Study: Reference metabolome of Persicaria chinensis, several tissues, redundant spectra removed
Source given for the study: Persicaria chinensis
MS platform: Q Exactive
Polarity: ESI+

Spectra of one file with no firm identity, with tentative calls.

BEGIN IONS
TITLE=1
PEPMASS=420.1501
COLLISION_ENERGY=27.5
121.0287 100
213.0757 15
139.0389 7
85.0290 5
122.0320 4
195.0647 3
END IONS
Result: Best ion formula, uncertain: C17H26NO11+. (p = 0.61).
Fragment ions: 85.0290 C4H5O2+ | 121.0287 C7H5O2+ | 139.0389 C7H7O3+ | 213.0757 C10H13O5+

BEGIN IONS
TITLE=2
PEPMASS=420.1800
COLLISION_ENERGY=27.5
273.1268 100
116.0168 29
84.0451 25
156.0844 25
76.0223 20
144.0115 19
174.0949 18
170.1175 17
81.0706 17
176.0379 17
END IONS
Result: Likely formula C17H29N3O7S ([M+H]+, ion C17H30N3O7S+). (p = 0.76).
Fragment ions: 76.0223 C2H6NS+ | 81.0706 C6H9+ | 84.0451 C4H6NO+ | 116.0168 C4H6NOS+ | 144.0115 C5H6NO2S+ | 156.0844 C8H14NS+ | 170.1175 C9H16NO2+ | 174.0949 C8H16NOS+ | 176.0379 C6H10NO3S+ | 273.1268 C12H21N2O3S+

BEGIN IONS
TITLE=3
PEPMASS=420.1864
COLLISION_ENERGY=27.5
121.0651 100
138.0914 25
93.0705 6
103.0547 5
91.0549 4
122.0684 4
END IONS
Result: Best ion formula, uncertain: C18H30NO10+. (p = 0.76).
Fragment ions: 91.0549 C7H7+ | 93.0705 C7H9+ | 103.0547 C8H7+ | 121.0651 C8H9O+ | 138.0914 C8H12NO+

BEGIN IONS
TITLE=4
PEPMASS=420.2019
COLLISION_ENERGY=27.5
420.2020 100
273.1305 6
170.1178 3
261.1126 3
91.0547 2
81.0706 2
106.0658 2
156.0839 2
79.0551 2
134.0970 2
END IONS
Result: Best ion formula, uncertain: C22H30NO7+. (p = 0.59).
Fragment ions: 79.0551 C6H7+ | 81.0706 C6H9+ | 91.0547 C7H7+ | 106.0658 C7H8N+ | 134.0970 C9H12N+ | 170.1178 C9H16NO2+ | 261.1126 C15H17O4+ | 420.2020 C22H30NO7+ precursor

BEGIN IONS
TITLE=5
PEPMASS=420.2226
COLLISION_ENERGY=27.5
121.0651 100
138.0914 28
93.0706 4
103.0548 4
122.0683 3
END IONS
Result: Candidate ion formulas, none certain: C19H34NO9+ (score 0.77, explains 80%). If right, neutral C19H30O9, [M+NH4]+. Assuming C19H34NO9+: main product ions: 121.0651 C8H9O+, 93.0706 C7H9+.

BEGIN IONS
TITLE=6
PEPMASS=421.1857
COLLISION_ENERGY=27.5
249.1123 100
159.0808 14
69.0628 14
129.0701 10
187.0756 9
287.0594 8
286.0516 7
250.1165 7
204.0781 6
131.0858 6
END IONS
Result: Likely Lyoniresinol, COc1cc(C2c3c(cc(OC)c(O)c3OC)CC(CO)C2CO)cc(OC)c1O (C22H28O8, [M+H]+). (p = 0.75).
Fragment ions: 129.0701 C10H9+ | 131.0858 C10H11+ | 159.0808 C11H11O+ | 187.0756 C12H11O2+ | 249.1123 C14H17O4+
Candidates for C22H28O8 [M+H]+, with the chance of each: Lyoniresinol, COc1cc(C2c3c(cc(OC)c(O)c3OC)CC(CO)C2CO)cc(OC)c1O (75%) | COc1cc(CC2COC(c3cc(OC)c(O)c(OC)c3)C2CO)cc(OC)c1O (7%) | COc1cc(C2c3c(cc(OC)c(OC)c3O)CC(CO)C2CO)cc(OC)c1O (3%) | COc1cc(C2c3c(cc(O)c(O)c3OC)CC(CO)C2CO)cc(OC)c1OC (3%) | not listed (12%)

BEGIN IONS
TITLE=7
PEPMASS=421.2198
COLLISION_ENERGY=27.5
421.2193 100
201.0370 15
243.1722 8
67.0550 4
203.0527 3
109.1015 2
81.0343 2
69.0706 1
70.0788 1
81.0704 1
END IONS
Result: Best ion formula, uncertain: C21H34NaO7+. (p = 0.87).
Fragment ions: 67.0550 C5H7+ | 69.0706 C5H9+ | 81.0343 C5H5O+ | 81.0704 C6H9+ | 109.1015 C8H13+ | 201.0370 C6H10NaO6+ | 203.0527 C6H12NaO6+ | 243.1722 C15H24NaO+ | 421.2193 C21H34NaO7+ precursor

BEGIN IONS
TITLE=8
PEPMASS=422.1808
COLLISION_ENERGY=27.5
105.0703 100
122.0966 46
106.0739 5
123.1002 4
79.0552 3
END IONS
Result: Fragments with one fitting formula: 122.0966 C8H12N+, 105.0703 C8H9+.

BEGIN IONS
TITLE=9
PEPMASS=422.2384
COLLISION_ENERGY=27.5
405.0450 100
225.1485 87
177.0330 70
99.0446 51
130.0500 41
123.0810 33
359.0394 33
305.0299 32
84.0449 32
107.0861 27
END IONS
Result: Fragments with one fitting formula: 130.0500 C5H8NO3+, 123.0810 C8H11O+, 107.0861 C8H11+, 99.0446 C5H7O2+, 84.0449 C4H6NO+. Often a marker: 84.0449 (glutamate or glutamine fragment); isomers are possible.

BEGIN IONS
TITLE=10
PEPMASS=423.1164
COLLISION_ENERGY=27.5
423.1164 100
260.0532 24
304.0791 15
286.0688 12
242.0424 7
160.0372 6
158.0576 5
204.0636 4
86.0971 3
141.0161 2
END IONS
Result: Candidate ion formulas, none certain: C20H20N2NaO7+ (score 0.32, explains 87%).

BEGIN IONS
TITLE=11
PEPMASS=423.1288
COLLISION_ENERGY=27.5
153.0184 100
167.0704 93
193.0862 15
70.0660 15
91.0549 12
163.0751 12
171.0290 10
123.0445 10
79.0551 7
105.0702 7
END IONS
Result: Fragments with one fitting formula: 171.0290 C7H7O5+, 123.0445 C7H7O2+, 105.0702 C8H9+.

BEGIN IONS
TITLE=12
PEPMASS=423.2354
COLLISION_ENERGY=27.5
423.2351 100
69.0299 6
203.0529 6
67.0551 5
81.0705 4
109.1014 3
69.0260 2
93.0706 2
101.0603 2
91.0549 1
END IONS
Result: Best ion formula, uncertain: C21H36NaO7+. (p = 0.74).
Fragment ions: 67.0551 C5H7+ | 81.0705 C6H9+ | 91.0549 C7H7+ | 93.0706 C7H9+ | 101.0603 C5H9O2+ | 109.1014 C8H13+ | 203.0529 C6H12NaO6+ | 423.2351 C21H36NaO7+ precursor

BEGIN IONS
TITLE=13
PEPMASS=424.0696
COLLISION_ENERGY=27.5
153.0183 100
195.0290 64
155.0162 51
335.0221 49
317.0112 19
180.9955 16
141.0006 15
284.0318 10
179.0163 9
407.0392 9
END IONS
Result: Candidate ion formulas, none certain: C18H18NO9S+ (score 0.65, explains 96%). Assuming C18H18NO9S+: assigned ions: 335.0221 C15H11O7S+, 317.0112 C15H9O6S+, 195.0290 C9H7O5+, 180.9955 C8H5O3S+, 179.0163 C9H7O2S+, 155.0162 C7H7O2S+, 153.0183 C7H5O4+, 141.0006 C6H5O2S+.

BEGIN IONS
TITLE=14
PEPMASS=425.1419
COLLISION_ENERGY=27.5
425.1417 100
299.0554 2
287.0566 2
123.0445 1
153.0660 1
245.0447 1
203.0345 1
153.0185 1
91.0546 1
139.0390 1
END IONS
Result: Fragments with one fitting formula: 153.0660 C7H9N2O2+, 139.0390 C7H7O3+, 123.0445 C7H7O2+, 91.0546 C7H7+. Often a marker: 91.0546 (benzyl or tropylium); isomers are possible.

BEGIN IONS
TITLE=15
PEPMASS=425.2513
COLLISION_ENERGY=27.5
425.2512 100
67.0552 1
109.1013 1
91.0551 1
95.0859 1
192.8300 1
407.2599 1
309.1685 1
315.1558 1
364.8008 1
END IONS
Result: Best ion formula, uncertain: C21H38NaO7+.
